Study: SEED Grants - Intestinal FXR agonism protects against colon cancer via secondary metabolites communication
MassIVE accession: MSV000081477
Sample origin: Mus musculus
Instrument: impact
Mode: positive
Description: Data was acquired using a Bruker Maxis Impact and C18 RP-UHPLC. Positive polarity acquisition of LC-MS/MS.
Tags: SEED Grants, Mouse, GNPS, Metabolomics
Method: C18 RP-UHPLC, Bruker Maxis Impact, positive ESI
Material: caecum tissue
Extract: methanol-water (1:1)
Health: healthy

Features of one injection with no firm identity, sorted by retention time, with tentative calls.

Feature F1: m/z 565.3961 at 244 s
strong (>30%): 197.1178 [C11H17O3+] 211.1329 [C12H19O3+] 565.3948 [precursor]
medium (5-30%): 196.1120 [C14H14N+] 198.1220 212.1337
weak (<5%): 159.0960 175.1177 183.1017 210.1224 215.1348 563.3173 563.3759
-> Likely Arg-CA, CC(CCC(=O)NC(CCCNC(=N)N)C(=O)O)C1CCC2C3C(O)CC4CC(O)CCC4(C)C3CC(O)C12C or a close isomer (C30H52N4O6, [M+H]+). Likely class: Steroids and steroid derivatives. This scan alone may not settle the call.

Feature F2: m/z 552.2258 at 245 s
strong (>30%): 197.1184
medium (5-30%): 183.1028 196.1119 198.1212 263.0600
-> Best ion formula, uncertain: C23H38NO14+. This scan alone may not settle the call.

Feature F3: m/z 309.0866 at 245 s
strong (>30%): 263.0812 [C16H11N2O2+ (loss of CH2O2)]
medium (5-30%): 205.0769 [C14H9N2+ (loss of C3H4O4)] 206.0839 [C14H10N2+•] 207.0887 217.0771 234.0784 235.0877 264.0848 281.0925 [C16H13N2O3+ (loss of CO)]
weak (<5%): 180.0791 208.0751 [C14H10NO+ (loss of C3H3NO3)] 221.0703 [C14H9N2O+ (loss of C3H4O3)] 232.0618 236.0879 245.0710 265.0902 309.0867 [precursor]
-> [M+H]+ of C17H12N2O4, probably Flazin, O=C(O)c1cc2c([nH]c3ccccc32)c(-c2ccc(CO)o2)n1. Likely class: Harmala alkaloids.
Ranked candidates for C17H12N2O4 [M+H]+: Flazin, O=C(O)c1cc2c([nH]c3ccccc32)c(-c2ccc(CO)o2)n1 (81%); other (19%)

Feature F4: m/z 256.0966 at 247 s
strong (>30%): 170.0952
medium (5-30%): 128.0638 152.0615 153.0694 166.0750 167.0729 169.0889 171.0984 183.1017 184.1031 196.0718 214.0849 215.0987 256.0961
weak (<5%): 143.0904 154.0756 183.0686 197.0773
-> Best ion formula, uncertain: C15H14NO3+. This scan alone may not settle the call.

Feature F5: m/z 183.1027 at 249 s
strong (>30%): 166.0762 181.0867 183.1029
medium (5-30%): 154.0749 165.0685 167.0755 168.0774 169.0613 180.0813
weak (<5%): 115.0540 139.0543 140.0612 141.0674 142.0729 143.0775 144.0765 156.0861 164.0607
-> Precursor loses NH3 to 166.0762. Small ions: 115.0540 C9H7+. Formula: undetermined. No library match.

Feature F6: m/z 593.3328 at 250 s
strong (>30%): 343.1647 [C19H23N2O4+] 344.1707 [C14H24N4O6+•]
medium (5-30%): 345.1774 [C14H25N4O6+] 466.2338 [C26H32N3O5+ (loss of C7H13NO)] 468.2491 [C26H34N3O5+ (loss of C7H11NO)] 469.2572 470.2628 591.3176 593.3325 [precursor]
weak (<5%): 183.1013 304.1645 346.1773 467.2365 471.2689
-> C33H45N4O6+; most likely C33H44N4O6 as [M+H]+. No structure assigned. Likely class: Tetrapyrroles and derivatives.
Ranked candidates for C33H44N4O6 [M+H]+: CCC1=C(C)C(=O)NC1CC1=NC(=Cc2[nH]c(CC3NC(=O)C(CC)C3C)c(C)c2CCC(=O)O)C(CCC(=O)O)=C1C (in silico) (12%); CCC=C(C)C(Cc1[nH]c(C=C2N=C(CC3NC(=O)C(C)=C3CC)C(C)=C2CCC(=O)O)c(CCC(=O)O)c1C)NC=O (4%); other (84%)

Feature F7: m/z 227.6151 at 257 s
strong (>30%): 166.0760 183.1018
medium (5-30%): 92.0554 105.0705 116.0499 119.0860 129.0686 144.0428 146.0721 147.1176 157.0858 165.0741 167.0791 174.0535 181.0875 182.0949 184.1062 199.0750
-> Formula: undetermined. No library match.

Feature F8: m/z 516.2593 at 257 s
strong (>30%): 211.1336 [C12H19O3+]
medium (5-30%): 197.1181 [C11H17O3+] 210.1277 [C15H16N+] 212.1367
weak (<5%): 196.1113 211.0989 516.2604 [precursor]
-> Best ion formula, uncertain: C28H38NO8+. This scan alone may not settle the call.

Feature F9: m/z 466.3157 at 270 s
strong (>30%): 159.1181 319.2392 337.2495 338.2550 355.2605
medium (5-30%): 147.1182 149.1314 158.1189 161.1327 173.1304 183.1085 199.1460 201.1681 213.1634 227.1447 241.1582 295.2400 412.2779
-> Composition C26H44NO6+; not identified further. This scan alone may not settle the call.

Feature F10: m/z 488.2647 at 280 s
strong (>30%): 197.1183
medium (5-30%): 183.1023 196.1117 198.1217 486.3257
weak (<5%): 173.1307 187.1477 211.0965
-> Best ion formula, uncertain: C27H38NO7+. This scan alone may not settle the call.

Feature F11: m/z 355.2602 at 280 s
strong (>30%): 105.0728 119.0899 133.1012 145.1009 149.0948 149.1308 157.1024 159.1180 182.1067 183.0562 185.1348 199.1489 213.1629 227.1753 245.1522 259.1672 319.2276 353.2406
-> Best ion formula, uncertain: C22H36NaO2+.

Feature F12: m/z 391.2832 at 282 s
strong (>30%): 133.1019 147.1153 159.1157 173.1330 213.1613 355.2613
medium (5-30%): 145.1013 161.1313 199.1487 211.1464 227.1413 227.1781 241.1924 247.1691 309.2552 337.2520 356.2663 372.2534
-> Composition C24H39O4+; not identified further. This scan alone may not settle the call.

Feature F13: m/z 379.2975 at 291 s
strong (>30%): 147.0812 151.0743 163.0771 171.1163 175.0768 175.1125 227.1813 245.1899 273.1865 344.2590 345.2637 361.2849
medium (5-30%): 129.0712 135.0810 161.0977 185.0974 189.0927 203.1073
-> Small ions: 171.1163 C13H15+, 135.0810 C9H11O+. Formula: undetermined. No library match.

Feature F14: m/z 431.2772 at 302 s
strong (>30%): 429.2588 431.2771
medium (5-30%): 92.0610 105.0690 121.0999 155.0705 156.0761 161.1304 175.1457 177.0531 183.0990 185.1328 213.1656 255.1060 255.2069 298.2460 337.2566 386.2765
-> Composition C24H40NaO5+; not identified further. This scan alone may not settle the call.

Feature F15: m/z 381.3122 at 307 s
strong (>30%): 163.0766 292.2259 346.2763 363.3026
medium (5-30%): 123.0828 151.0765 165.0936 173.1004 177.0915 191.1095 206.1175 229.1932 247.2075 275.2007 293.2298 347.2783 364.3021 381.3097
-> Best ion formula, uncertain: C22H41N2O3+. This scan alone may not settle the call.

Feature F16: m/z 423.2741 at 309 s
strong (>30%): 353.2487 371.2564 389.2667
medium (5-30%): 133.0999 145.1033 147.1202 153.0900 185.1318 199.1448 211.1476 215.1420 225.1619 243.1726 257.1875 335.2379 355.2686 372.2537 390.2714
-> Composition C24H39O6+; not identified further. This scan alone may not settle the call.

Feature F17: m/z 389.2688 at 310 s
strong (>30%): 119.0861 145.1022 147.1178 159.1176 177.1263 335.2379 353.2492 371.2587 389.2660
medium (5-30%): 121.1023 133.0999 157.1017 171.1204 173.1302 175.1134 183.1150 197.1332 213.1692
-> Precursor loses H2O to 371.2587, 2 H2O to 353.2492, 3 H2O to 335.2379. Small ions: 159.1176 C12H15+, 157.1017 C12H13+, 119.0861 C9H11+. Formula: undetermined. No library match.

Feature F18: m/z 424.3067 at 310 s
strong (>30%): 335.2372 [C24H31O+ (loss of H11NO4)] 353.2458 371.2585 [C24H35O3+ (loss of 2 H2O + NH3)] 389.2689 [C24H37O4+ (loss of H2O + NH3)]
medium (5-30%): 135.1194 137.0595 [C8H9O2+] 147.1190 159.1156 161.1341 175.1125 [C12H15O+] 211.1473 [C16H19+] 225.1639 [C17H21+ (loss of C7H21NO5)] 336.2394 354.2544 [C24H34O2+•] 355.2611 372.2594 373.2733 390.2760 [C24H38O4+•]
-> Likely CC(CCC(=O)O)C1CCC2C3C(=O)C(O)C4CC(O)CCC4(C)C3CCC12C or a close isomer (C24H38O5, [M+NH4]+). Likely class: Steroids and steroid derivatives.
Ranked candidates for C24H38O5 [M+NH4]+: CC(CCC(=O)O)C1CCC2C3C(=O)C(O)C4CC(O)CCC4(C)C3CCC12C (14%); other (86%)

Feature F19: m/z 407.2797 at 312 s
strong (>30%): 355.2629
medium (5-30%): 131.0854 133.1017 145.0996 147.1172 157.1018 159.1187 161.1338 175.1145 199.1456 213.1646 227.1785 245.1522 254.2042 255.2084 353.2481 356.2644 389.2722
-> Composition C24H39O5+; not identified further. This scan alone may not settle the call.

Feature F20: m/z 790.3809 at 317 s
strong (>30%): 105.0704 [C8H9+] 121.0650 [C8H9O+] 267.1230 [C14H19O5+] 387.1806 [C22H27O6+]
medium (5-30%): 106.0743 129.0546 [C6H9O3+] 147.0654 [C6H11O4+] 268.1273 281.1028 [C14H17O6+] 388.1848 409.1631 [C24H25O6+]
weak (<5%): 111.0455 119.0495 120.0801 122.0678 389.1842 404.2054
-> Best ion formula, uncertain: C44H56NO12+. This ion alone may not settle the call.

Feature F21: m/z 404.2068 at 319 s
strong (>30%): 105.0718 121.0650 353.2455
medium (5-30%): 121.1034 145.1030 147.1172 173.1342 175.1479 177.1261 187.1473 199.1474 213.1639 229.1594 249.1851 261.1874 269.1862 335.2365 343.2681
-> Best ion formula, uncertain: C22H30NO6+. This scan alone may not settle the call.

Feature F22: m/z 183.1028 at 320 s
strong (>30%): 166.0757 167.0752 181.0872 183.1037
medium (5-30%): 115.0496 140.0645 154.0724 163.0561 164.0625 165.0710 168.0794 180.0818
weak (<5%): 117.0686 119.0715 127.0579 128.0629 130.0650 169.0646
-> Precursor loses NH3 to 166.0757. Formula: undetermined. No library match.

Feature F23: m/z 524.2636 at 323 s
strong (>30%): 235.1328 [C14H19O3+] 236.1387 524.2675 [precursor]
medium (5-30%): 209.0845 211.1338 [C12H19O3+] 220.1107 225.1172 234.1254 294.1123 [C18H16NO3+]
weak (<5%): 159.1146 226.1187 262.1244 275.1277 [C16H19O4+] 354.1976 359.2503 429.2042 463.7212 506.2563
-> Best ion formula, uncertain: C30H38NO7+.

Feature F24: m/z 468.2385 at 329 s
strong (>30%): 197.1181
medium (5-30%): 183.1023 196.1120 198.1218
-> Ranked ion formulas (unconfirmed): C22H39NNaO6S+ (score 0.26, explains 100%). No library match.

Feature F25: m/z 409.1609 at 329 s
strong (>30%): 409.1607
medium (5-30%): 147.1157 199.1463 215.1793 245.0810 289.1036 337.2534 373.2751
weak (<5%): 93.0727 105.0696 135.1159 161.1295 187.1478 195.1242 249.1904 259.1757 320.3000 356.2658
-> Best ion formula, uncertain: C22H26NaO6+. This scan alone may not settle the call.
